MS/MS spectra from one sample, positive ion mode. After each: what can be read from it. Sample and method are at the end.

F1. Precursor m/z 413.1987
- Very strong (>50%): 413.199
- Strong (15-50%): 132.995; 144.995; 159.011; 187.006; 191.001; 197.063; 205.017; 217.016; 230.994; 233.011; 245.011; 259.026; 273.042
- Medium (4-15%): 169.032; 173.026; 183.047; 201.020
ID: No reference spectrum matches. Formula candidates: C21H33O6S+ 0.24. It comes off at 444 s.

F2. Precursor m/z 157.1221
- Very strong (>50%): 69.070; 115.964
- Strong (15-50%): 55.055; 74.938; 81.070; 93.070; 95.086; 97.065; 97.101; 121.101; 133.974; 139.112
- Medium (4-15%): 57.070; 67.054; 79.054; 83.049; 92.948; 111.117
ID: Ion formula C9H17O2+; adduct and structure open. Class: Lactones. Estimated probability 1.00. It comes off at 501 s.
Ranked candidates for C9H16O2 [M+H]+: 19% Delta-nonalactone, CCCCC1CCCC(=O)O1; 9% -Nonanolactone, CCCCCC1CCC(=O)O1; 8% 3-Methyl-4-octanolide, CCCCC1OC(=O)CC1C; 4% 4-hexyloxetan-2-one, CCCCCCC1CC(=O)O1; 60% something else

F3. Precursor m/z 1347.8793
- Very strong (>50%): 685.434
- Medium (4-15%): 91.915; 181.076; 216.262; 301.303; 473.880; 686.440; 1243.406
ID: Tentative composition C84H126NaO8P2+. Another ion of the same compound would help confirm this. Much of the strong signal is not assigned to this ion. It comes off at 634 s.

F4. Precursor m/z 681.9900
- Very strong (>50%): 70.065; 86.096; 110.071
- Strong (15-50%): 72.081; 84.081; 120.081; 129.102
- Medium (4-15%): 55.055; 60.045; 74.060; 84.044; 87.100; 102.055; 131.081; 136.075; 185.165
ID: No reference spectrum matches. No formula scored well. By mass alone: 120.081 C8H10N+, 110.071 C5H8N3+, 86.096 C5H12N+, 72.081 C4H10N+, 70.065 C4H8N+. Possible markers: 120.081 (phenylalanine immonium), 110.071 (histidine immonium), 86.096 (leucine or isoleucine immonium). It comes off at 720 s.

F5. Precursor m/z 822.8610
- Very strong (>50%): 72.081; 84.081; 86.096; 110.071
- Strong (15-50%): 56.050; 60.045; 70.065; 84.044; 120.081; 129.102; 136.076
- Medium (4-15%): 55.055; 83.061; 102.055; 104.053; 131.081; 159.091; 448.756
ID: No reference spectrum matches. No formula scored well. By mass alone: 120.081 C8H10N+, 110.071 C5H8N3+, 86.096 C5H12N+, 84.081 C5H10N+, 72.081 C4H10N+. Possible markers: 120.081 (phenylalanine immonium), 110.071 (histidine immonium), 86.096 (leucine or isoleucine immonium). It comes off at 721 s.

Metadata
Source: Mus musculus
Instrument: Q Exactive
Preparation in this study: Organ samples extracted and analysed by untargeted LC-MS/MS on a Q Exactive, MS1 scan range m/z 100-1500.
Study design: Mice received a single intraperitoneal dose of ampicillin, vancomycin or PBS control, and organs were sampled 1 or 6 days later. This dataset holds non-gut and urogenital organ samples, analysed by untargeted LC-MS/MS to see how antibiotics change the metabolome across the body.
Material: trachea
Sex: female
Data set: ABX 3D Mouse Plates 22-28
MassIVE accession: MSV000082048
